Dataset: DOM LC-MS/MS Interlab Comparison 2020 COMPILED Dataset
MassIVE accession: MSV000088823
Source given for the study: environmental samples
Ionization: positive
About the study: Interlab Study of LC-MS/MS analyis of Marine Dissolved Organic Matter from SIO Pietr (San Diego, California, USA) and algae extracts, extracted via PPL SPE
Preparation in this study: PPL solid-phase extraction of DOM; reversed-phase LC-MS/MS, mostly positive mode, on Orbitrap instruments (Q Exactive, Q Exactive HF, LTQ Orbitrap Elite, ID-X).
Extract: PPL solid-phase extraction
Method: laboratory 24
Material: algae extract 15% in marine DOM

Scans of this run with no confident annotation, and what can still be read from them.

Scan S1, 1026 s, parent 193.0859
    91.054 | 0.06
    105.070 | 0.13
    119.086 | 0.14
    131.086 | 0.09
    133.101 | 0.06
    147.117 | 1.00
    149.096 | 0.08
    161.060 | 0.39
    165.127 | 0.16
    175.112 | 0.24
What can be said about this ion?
Ion formula C11H13O3+; adduct and structure open. May be an in-source fragment. Much of the strong signal is not assigned to this ion.

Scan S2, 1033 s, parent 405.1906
    253.122 | 0.30 "C17H17O2+"
    267.139 | 0.31 "C18H19O2+"
    299.127 | 0.34 "C18H19O4+"
    313.143 | 0.36 "C19H21O4+"
    327.159 | 0.51 "C20H23O4+"
    355.154 | 0.34 "C21H23O5+"
    373.164 | 0.48
    387.181 | 0.65 "C22H27O6+"
    387.217 | 0.38
    405.190 | 1.00 "C22H29O7+ (precursor)"
Best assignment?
Likely formula C22H28O7 ([M+H]+, ion C22H29O7+). Estimated probability 0.88.

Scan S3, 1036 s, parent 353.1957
    215.107 | 0.49
    243.138 | 0.46 "C16H19O2+"
    261.112 | 0.46
    261.149 | 0.45 "C16H21O3+"
    275.128 | 0.48 "C16H19O4+"
    275.164 | 0.56 "C17H23O3+"
    303.159 | 0.64 "C18H23O4+"
    321.134 | 0.48
    321.170 | 1.00 "C18H25O5+"
    335.185 | 0.60 "C19H27O5+"
Which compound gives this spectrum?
Likely formula C19H28O6 ([M+H]+, ion C19H29O6+). Estimated probability 0.86.
